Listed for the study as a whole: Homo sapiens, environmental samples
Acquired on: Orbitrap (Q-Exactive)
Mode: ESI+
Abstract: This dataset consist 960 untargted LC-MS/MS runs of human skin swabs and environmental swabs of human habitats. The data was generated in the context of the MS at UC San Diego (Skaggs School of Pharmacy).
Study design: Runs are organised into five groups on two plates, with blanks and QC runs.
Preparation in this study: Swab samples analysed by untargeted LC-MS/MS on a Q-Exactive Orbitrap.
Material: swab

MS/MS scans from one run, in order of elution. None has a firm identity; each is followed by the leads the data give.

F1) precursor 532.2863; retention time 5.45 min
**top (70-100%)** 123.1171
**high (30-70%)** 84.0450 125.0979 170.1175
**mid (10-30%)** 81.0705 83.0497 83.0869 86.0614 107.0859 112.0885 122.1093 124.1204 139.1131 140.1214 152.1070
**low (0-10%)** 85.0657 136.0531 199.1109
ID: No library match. Formula: undetermined. Low-mass fragments fit 123.1171 C9H15+, 107.0859 C8H11+, 84.0450 C4H6NO+, 83.0497 C5H7O+, 81.0705 C6H9+.

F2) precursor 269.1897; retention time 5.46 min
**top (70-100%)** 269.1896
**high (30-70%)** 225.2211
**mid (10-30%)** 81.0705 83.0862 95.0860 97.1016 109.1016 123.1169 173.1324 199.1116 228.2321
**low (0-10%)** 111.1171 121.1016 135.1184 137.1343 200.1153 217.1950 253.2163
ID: Tentative composition C19H25O+. A better scan would help confirm this. Estimated probability 0.75.
Peaks: m/z 81.0705 C6H9+; m/z 83.0862 C6H11+; m/z 95.0860 C7H11+; m/z 97.1016 C7H13+; m/z 109.1016 C8H13+; m/z 111.1171 C8H15+; m/z 121.1016 C9H13+; m/z 123.1169 C9H15+; m/z 173.1324 C13H17+ (C6H8O lost); m/z 199.1116 C14H15O+ (C5H10 lost); m/z 269.1896 C19H25O+ (precursor)

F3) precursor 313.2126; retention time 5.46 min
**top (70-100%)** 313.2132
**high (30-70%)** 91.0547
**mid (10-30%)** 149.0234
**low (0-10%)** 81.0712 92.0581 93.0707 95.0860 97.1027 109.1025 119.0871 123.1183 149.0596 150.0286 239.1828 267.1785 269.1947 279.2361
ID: Tentative composition C19H30NaO2+. Another ion of the same compound would help confirm this. Estimated probability 0.90.
Peaks: m/z 91.0547 C7H7+; m/z 95.0860 C7H11+; m/z 109.1025 C8H13+; m/z 149.0596 C9H9O2+; m/z 313.2132 C19H30NaO2+ (precursor)

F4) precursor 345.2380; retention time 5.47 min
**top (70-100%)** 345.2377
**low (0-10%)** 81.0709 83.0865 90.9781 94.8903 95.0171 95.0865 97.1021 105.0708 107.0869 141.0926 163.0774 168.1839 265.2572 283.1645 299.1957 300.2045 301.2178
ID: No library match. Formula: undetermined. Low-mass fragments fit 105.0708 C8H9+, 97.1021 C7H13+, 95.0865 C7H11+, 83.0865 C6H11+.

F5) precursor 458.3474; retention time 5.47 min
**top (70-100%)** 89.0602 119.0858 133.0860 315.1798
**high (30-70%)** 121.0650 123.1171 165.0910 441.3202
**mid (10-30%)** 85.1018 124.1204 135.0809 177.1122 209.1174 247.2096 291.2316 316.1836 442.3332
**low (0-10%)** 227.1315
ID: Ion formula C25H48NO6+; adduct and structure open. Estimated probability 1.00.
Peaks: m/z 85.1018 C6H13+; m/z 119.0858 C9H11+; m/z 121.0650 C8H9O+; m/z 123.1171 C9H15+; m/z 135.0809 C9H11O+; m/z 165.0910 C10H13O2+; m/z 209.1174 C12H17O3+

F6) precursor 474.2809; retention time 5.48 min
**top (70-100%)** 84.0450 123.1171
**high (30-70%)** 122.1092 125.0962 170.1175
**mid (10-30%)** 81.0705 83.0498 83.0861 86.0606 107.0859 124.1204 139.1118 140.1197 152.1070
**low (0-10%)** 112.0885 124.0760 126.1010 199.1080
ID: C22H40N3O8+; most likely C22H36N2O8 as [M+NH4]+. No structure assigned. Another ion of the same compound would help confirm this. Estimated probability 0.86.
Peaks: m/z 81.0705 C6H9+; m/z 83.0498 C5H7O+; m/z 83.0861 C6H11+; m/z 84.0450 C4H6NO+; m/z 86.0606 C4H8NO+; m/z 107.0859 C8H11+; m/z 123.1171 C9H15+; m/z 124.0760 C7H10NO+; m/z 125.0962 C8H13O+; m/z 139.1118 C9H15O+; m/z 152.1070 C9H14NO+; m/z 170.1175 C9H16NO2+; m/z 199.1080 C9H15N2O3+

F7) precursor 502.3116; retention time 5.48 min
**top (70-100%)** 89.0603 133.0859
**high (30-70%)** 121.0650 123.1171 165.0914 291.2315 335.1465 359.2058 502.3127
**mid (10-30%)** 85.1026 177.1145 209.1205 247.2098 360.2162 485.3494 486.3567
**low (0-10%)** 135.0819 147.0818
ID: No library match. Formula: undetermined. Low-mass fragments fit 123.1171 C9H15+, 121.0650 C8H9O+, 89.0603 C4H9O2+.

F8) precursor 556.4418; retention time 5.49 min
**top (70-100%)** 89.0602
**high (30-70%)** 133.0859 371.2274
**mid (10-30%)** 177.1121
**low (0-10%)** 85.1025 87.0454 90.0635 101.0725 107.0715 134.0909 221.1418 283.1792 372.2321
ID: [M+NH4]+ of C28H58O9; probably Octaethylene glycol monododecyl ether, CCCCCCCCCCCCOCCOCCOCCOCCOCCOCCOCCOCCO or a near isomer. Class: Organooxygen compounds. Estimated probability 0.74.
Peaks: m/z 89.0602 C4H9O2+; m/z 133.0859 C6H13O3+; m/z 177.1121 C8H17O4+; m/z 371.2274 C16H35O9+
Candidates for C28H58O9 [M+NH4]+, with the chance of each: 0.74 Octaethylene glycol monododecyl ether, CCCCCCCCCCCCOCCOCCOCCOCCOCCOCCOCCOCCO; 0.26 other

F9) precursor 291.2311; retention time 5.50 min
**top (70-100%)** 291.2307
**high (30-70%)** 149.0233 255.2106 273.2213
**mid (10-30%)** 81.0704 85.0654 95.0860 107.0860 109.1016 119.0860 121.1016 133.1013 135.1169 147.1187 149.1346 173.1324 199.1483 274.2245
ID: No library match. Formula: undetermined. Precursor loses H2O to 273.2213, 2 H2O to 255.2106. Low-mass fragments fit 173.1324 C13H17+, 135.1169 C10H15+, 133.1013 C10H13+, 121.1016 C9H13+, 119.0860 C9H11+, 109.1016 C8H13+, 107.0860 C8H11+, 95.0860 C7H11+, 85.0654 C5H9O+, 81.0704 C6H9+.

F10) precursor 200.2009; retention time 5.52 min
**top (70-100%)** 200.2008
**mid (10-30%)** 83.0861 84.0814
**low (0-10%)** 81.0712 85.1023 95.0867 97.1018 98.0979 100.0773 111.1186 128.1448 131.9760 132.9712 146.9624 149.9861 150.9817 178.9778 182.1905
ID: C12H26NO+; most likely C12H25NO as [M+H]+. No structure assigned. Estimated probability 0.88.
Peaks: m/z 83.0861 C6H11+; m/z 84.0814 C5H10N+; m/z 85.1023 C6H13+; m/z 95.0867 C7H11+; m/z 97.1018 C7H13+; m/z 128.1448 C8H18N+ (C4H8O lost); m/z 182.1905 C12H24N+ (H2O lost); m/z 200.2008 C12H26NO+ (precursor)

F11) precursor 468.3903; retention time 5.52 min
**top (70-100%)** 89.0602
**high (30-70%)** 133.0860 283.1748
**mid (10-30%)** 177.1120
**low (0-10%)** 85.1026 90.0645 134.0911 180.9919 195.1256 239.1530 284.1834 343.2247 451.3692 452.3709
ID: C24H54NO7+; most likely C24H50O7 as [M+NH4]+. No structure assigned. Estimated probability 0.84.
Peaks: m/z 283.1748 C12H27O7+
Candidates for C24H50O7 [M+NH4]+, with the chance of each: 0.38 Hexaethylene glycol monododecyl ether, CCCCCCCCCCCCOCCOCCOCCOCCOCCOCCO; 0.05 CCCCCCCCCCC(C)OCCOCCOCCOCCOCCOCCO (in silico); 0.57 other

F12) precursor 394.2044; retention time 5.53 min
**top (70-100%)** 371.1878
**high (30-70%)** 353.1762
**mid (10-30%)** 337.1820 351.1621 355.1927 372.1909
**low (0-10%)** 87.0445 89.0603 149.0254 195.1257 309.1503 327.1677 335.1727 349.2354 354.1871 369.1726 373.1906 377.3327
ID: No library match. Formula: undetermined. Low-mass fragments fit 89.0603 C4H9O2+, 87.0445 C4H7O2+.

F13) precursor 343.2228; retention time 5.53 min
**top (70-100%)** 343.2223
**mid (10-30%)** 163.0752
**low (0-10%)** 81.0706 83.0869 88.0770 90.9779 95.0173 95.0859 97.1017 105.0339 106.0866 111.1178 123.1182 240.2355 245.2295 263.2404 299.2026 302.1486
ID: Tentative composition C17H31N2O5+. A better scan would help confirm this. Estimated probability 0.71.
Peaks: m/z 81.0706 C6H9+; m/z 95.0859 C7H11+; m/z 97.1017 C7H13+; m/z 105.0339 C7H5O+; m/z 106.0866 C4H12NO2+; m/z 111.1178 C8H15+; m/z 123.1182 C9H15+; m/z 163.0752 C10H11O2+; m/z 343.2223 C17H31N2O5+ (precursor)

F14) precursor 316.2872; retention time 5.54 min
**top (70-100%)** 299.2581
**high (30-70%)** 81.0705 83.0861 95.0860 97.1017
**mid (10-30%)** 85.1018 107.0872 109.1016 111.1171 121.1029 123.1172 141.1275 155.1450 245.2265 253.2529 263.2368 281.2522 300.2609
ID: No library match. Formula: undetermined. Precursor loses H2O + NH3 to 281.2522. Low-mass fragments fit 111.1171 C8H15+, 109.1016 C8H13+, 97.1017 C7H13+, 95.0860 C7H11+, 85.1018 C6H13+, 83.0861 C6H11+, 81.0705 C6H9+.

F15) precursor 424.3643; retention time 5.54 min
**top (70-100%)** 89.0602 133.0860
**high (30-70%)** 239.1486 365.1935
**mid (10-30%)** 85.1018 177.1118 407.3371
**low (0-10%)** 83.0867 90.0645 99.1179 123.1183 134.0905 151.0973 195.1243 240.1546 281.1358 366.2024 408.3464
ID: [M+NH4]+ of C22H46O6; probably Laureth-5, CCCCCCCCCCCCOCCOCCOCCOCCOCCO or a near isomer. Class: Organooxygen compounds. Estimated probability 0.71.
Peaks: m/z 85.1018 C6H13+; m/z 407.3371 C22H47O6+ (NH3 lost)
Candidates for C22H46O6 [M+NH4]+, with the chance of each: 0.71 Laureth-5, CCCCCCCCCCCCOCCOCCOCCOCCOCCO; 0.29 other
